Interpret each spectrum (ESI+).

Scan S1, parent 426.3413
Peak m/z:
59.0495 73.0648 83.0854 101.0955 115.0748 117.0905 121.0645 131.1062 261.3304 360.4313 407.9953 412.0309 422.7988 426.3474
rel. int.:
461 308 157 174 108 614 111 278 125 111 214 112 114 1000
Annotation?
Fragments with one fitting formula: 131.1062 C7H15O2+, 117.0905 C6H13O2+, 101.0955 C6H13O+, 83.0854 C6H11+, 73.0648 C4H9O+. No formula scored well. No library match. Retention time: 8.5 min.

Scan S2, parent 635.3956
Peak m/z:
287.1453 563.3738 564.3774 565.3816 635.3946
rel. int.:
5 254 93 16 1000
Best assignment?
Ion C30H60NaO12+, likely [M+Na]+ of C30H60O12; structure open. This ion alone may not settle the call. Retention time: 8.3 min.

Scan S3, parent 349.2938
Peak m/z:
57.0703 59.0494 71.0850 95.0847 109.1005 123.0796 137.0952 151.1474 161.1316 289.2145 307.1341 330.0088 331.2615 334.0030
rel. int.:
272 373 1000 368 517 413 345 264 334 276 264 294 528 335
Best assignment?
Ion formula probably C19H41O5+. Retention time: 9.8 min.
Ranked candidates for C19H40O5 [M+H]+: 2-[1,1-bis(2-methoxyethoxy)propyl]decan-1-ol, CCCCCCCCC(CO)C(CC)(OCCOC)OCCOC: 0.13; none of these: 0.87

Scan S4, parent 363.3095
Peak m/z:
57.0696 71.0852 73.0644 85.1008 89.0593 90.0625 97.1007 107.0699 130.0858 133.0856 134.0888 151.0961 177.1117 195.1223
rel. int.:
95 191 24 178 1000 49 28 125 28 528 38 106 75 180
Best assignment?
Tentatively 3,6,9,12-Tetraoxatetracosan-1-ol, CCCCCCCCCCCCOCCOCCOCCOCCO or a related isomer (C20H42O5, [M+H]+). Likely class: Organooxygen compounds. Retention time: 9.6 min.
Ranked candidates for C20H42O5 [M+H]+: 3,6,9,12-Tetraoxatetracosan-1-ol, CCCCCCCCCCCCOCCOCCOCCOCCO: 0.66; none of these: 0.34

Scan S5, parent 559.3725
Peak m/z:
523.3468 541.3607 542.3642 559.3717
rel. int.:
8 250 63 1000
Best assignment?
Losses from the precursor: H2O to 541.3607. Ion formula probably C32H51N2O6+. Retention time: 7.2 min.
Ranked candidates for C32H50N2O6 [M+H]+: CC1CC(C)CC(C)C(O)C(C#N)=CC=CCC(C2CCCC2C(=O)N2CCOCC2)OC(=O)CC(O)C(C)C1: 0.12; CC1(C)CC(C(CC(=O)O)NC(=O)CON=C2C=C3CCC4C(CCC5(C)C4CCC5(C)O)C3(C)CC2)CCO1: 0.04; none of these: 0.84

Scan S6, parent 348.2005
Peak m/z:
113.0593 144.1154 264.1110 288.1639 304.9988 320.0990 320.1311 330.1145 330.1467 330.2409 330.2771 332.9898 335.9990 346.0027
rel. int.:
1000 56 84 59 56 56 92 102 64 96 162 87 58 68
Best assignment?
Ion formula probably C16H30NO7+. Retention time: 7.6 min.

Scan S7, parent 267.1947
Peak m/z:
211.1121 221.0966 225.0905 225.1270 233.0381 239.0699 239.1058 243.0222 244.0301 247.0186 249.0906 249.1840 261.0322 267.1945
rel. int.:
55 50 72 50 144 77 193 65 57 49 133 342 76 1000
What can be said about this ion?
Losses from the precursor: H2O to 249.1840. Ion C16H27O3+, likely [M+H]+ of C16H26O3; structure open. Retention time: 8.1 min.

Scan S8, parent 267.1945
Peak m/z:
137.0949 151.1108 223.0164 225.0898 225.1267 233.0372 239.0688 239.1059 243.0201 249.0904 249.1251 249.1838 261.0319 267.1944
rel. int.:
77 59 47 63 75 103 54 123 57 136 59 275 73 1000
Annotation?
Losses from the precursor: H2O to 249.1838. Ion C16H27O3+, likely [M+H]+ of C16H26O3; structure open. Retention time: 8.1 min.

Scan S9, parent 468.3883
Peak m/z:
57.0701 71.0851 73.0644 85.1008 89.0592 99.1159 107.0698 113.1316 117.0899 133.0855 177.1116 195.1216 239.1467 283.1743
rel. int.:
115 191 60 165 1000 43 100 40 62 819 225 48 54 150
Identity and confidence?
Tentatively Hexaethylene glycol monododecyl ether, CCCCCCCCCCCCOCCOCCOCCOCCOCCOCCO or a related isomer (C24H50O7, [M+NH4]+). Retention time: 10.4 min.
Ranked candidates for C24H50O7 [M+NH4]+: Hexaethylene glycol monododecyl ether, CCCCCCCCCCCCOCCOCCOCCOCCOCCOCCO: 0.56; none of these: 0.44

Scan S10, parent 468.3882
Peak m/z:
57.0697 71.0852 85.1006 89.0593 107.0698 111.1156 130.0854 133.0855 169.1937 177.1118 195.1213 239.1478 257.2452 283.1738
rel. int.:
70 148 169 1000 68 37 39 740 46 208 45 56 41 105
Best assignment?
Tentatively Hexaethylene glycol monododecyl ether, CCCCCCCCCCCCOCCOCCOCCOCCOCCOCCO or a related isomer (C24H50O7, [M+NH4]+). Retention time: 10.4 min.
Ranked candidates for C24H50O7 [M+NH4]+: Hexaethylene glycol monododecyl ether, CCCCCCCCCCCCOCCOCCOCCOCCOCCOCCO: 0.56; none of these: 0.44

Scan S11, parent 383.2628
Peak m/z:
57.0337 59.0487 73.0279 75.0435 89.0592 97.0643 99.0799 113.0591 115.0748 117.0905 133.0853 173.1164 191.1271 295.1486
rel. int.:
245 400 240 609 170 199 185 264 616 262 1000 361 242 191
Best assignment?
Assigned ions: 133.0853 C6H13O3+, 115.0748 C6H11O2+, 75.0435 C3H7O2+. Ion C18H39O8+, likely [M+H]+ of C18H38O8; structure open. Retention time: 4.7 min.

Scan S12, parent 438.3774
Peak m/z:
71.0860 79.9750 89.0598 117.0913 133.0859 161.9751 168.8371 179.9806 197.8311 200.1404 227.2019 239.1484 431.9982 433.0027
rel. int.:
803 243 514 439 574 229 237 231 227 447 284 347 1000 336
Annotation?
Fragment formulas: 117.0913 C6H13O2+, 71.0860 C5H11+. Ion formula probably C23H52NO6+. Retention time: 10.4 min.

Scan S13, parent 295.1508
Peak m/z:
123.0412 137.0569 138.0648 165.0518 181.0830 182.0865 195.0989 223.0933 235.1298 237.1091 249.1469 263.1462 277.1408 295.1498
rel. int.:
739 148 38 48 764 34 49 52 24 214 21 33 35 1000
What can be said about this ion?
Ion formula probably C14H24NaO5+. Retention time: 5.0 min.

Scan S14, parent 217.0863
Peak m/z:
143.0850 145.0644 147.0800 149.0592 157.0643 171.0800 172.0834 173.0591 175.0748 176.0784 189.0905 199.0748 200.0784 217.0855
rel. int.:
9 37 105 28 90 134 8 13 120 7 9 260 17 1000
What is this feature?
Losses from the precursor: H2O to 199.0748, C2H2O to 175.0748, CH2O2 to 171.0800, C2H4O2 to 157.0643. Ion C13H13O3+, likely [M+H]+ of C13H12O3; structure open. Retention time: 6.2 min.

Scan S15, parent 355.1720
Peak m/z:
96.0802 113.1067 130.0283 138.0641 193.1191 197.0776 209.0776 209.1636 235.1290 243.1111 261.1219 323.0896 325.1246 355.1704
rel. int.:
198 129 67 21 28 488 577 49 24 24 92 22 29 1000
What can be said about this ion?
Ion formula probably C16H28NaO7+. This ion alone may not settle the call. Retention time: 5.6 min.

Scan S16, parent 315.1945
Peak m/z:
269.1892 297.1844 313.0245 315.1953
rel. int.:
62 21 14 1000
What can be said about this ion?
Losses from the precursor: H2O to 297.1844, CH2O2 to 269.1892. Ion C20H27O3+, likely [M+H]+ of C20H26O3; structure open. Retention time: 8.8 min.

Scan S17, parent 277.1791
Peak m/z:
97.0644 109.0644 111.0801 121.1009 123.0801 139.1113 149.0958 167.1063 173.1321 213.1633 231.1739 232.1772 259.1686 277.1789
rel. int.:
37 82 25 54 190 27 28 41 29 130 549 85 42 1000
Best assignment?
Losses from the precursor: CH2O2 to 231.1739, CH2O2 + H2O to 213.1633. Fragment formulas: 259.1686 C17H23O2+, 231.1739 C16H23O+, 213.1633 C16H21+, 123.0801 C8H11O+, 121.1009 C9H13+, 109.0644 C7H9O+. Tentatively 13-Keto-8(14)-Podocarpen-18-oic acid, CC1(C(=O)O)CCCC2(C)C3CCC(=O)C=C3CCC12 (C17H24O3, [M+H]+). Retention time: 6.9 min.
Ranked candidates for C17H24O3 [M+H]+: 13-Keto-8(14)-Podocarpen-18-oic acid, CC1(C(=O)O)CCCC2(C)C3CCC(=O)C=C3CCC12: 0.60; CC1(C(=O)O)CCC2C(CCC3=CC(=O)CCC32C)C1: 0.04; CC(C)=C1CC(C)(C(=O)O)C23CCCC12CC(=O)CC3: 0.03; none of these: 0.33

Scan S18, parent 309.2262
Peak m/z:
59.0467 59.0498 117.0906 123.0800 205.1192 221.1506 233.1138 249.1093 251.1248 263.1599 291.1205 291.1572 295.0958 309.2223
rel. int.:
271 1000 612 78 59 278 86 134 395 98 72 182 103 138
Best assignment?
Tentatively PPG (5), CC(O)COC(C)COC(C)COC(C)COC(C)CO or a related isomer (C15H32O6, [M+H]+). This scan alone may not settle the call. Retention time: 4.9 min.
Ranked candidates for C15H32O6 [M+H]+: PPG (5), CC(O)COC(C)COC(C)COC(C)COC(C)CO: 0.47; CC(O)COC(C)COCC(C)OCC(C)OCC(C)O: 0.07; CC(O)COCC(C)OC(C)COCC(C)OC(C)CO: 0.03; none of these: 0.43

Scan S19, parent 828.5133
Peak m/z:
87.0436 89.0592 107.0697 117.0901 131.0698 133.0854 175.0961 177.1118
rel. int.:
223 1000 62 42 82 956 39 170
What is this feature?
Assigned ions: 133.0854 C6H13O3+, 89.0592 C4H9O2+, 87.0436 C4H7O2+. [M+NH4]+ of C36H74O19, probably OCCOCCOCCOCCOCCOCCOCCOCCOCCOCCOCCOCCOCCOCCOCCOCCOCCOCCO. Likely class: Organooxygen compounds. Retention time: 4.7 min.
Ranked candidates for C36H74O19 [M+NH4]+: OCCOCCOCCOCCOCCOCCOCCOCCOCCOCCOCCOCCOCCOCCOCCOCCOCCOCCO: 0.70; none of these: 0.30

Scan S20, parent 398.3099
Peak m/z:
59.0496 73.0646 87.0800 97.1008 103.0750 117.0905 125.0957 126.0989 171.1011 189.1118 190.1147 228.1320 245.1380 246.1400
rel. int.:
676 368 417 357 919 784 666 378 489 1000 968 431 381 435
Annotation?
Composition C19H44NO7+; not identified further. This scan alone may not settle the call. Retention time: 6.9 min.

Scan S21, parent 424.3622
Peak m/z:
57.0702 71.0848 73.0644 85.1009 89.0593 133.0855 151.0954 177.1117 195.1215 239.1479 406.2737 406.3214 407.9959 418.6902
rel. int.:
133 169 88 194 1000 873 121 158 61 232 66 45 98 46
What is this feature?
Likely Laureth-5, CCCCCCCCCCCCOCCOCCOCCOCCOCCO or a close isomer (C22H46O6, [M+NH4]+). Retention time: 10.2 min.
Ranked candidates for C22H46O6 [M+NH4]+: Laureth-5, CCCCCCCCCCCCOCCOCCOCCOCCOCCO: 0.47; CCCCCCCCCCC(C)OCCOCCOCCOCCOCCO: 0.17; CCCCCCCCCC(CC)OCCOCCOCCOCCOCCO: 0.09; CCCCCCCC(CCCC)OCCOCCOCCOCCOCCO: 0.04; none of these: 0.23

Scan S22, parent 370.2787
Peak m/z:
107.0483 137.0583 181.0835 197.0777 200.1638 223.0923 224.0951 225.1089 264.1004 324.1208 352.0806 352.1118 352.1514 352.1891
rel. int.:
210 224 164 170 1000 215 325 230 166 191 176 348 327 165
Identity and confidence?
Fragments with one fitting formula: 107.0483 C7H7O+. No formula scored well. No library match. Retention time: 5.1 min.

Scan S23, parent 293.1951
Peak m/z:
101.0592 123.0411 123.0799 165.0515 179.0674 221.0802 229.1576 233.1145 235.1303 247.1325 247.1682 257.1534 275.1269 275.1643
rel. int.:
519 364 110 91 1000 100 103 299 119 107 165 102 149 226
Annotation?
Fragments: 123.0799 C8H11O+, 101.0592 C5H9O2+. Ion formula probably C14H29O6+. Retention time: 5.7 min.

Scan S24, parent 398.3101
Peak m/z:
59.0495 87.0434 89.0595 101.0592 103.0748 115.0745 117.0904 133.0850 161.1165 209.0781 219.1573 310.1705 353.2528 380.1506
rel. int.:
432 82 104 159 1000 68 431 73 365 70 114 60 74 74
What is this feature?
Fragments: 103.0748 C5H11O2+, 59.0495 C3H7O+. Ion C19H44NO7+, likely [M+NH4]+ of C19H40O7; structure open. Retention time: 5.2 min.

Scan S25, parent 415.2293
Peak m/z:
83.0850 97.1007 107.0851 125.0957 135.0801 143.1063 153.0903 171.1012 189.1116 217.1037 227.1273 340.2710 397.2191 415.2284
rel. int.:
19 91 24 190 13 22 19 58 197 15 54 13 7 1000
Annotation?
Fragments with one fitting formula: 171.1012 C9H15O3+, 143.1063 C8H15O2+, 125.0957 C8H13O+, 107.0851 C8H11+, 97.1007 C7H13+. Formula candidates: C19H36NaO8+ (score 0.61, explains 93%). The first would be C19H36O8 as [M+Na]+. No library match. Retention time: 6.8 min.

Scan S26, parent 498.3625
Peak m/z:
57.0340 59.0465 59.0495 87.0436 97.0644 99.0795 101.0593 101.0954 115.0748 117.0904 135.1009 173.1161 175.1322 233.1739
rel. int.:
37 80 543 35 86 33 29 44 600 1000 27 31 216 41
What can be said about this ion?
Ion C24H52NO9+, likely [M+NH4]+ of C24H48O9; structure open. Retention time: 7.3 min.

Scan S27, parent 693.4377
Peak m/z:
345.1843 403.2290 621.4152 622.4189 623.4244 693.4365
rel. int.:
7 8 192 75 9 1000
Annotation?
Ion C33H66NaO13+, likely [M+Na]+ of C33H66O13; structure open. This ion alone may not settle the call. Retention time: 8.7 min.

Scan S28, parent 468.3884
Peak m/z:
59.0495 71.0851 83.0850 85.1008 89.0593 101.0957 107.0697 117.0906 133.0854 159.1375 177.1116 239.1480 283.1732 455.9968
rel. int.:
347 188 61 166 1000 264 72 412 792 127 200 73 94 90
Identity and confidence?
Peaks explained: 159.1375 C9H19O2+, 117.0906 C6H13O2+, 101.0957 C6H13O+, 85.1008 C6H13+, 71.0851 C5H11+, 59.0495 C3H7O+. Tentatively Hexaethylene glycol monododecyl ether, CCCCCCCCCCCCOCCOCCOCCOCCOCCOCCO or a related isomer (C24H50O7, [M+NH4]+). Retention time: 10.2 min.
Ranked candidates for C24H50O7 [M+NH4]+: Hexaethylene glycol monododecyl ether, CCCCCCCCCCCCOCCOCCOCCOCCOCCOCCO: 0.27; CCCCCCCCCCC(C)OCCOCCOCCOCCOCCOCCO (in silico): 0.03; none of these: 0.70

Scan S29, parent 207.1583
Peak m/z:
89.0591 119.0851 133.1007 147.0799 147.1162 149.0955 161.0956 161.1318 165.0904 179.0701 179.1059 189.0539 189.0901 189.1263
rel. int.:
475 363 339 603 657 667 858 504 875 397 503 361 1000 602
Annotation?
Composition C10H23O4+; not identified further. This scan alone may not settle the call. Retention time: 4.8 min.

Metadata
Source given for the study: environmental samples
Acquired on: LTQ Orbitrap Elite
Material: sea spray aerosol on filter
Data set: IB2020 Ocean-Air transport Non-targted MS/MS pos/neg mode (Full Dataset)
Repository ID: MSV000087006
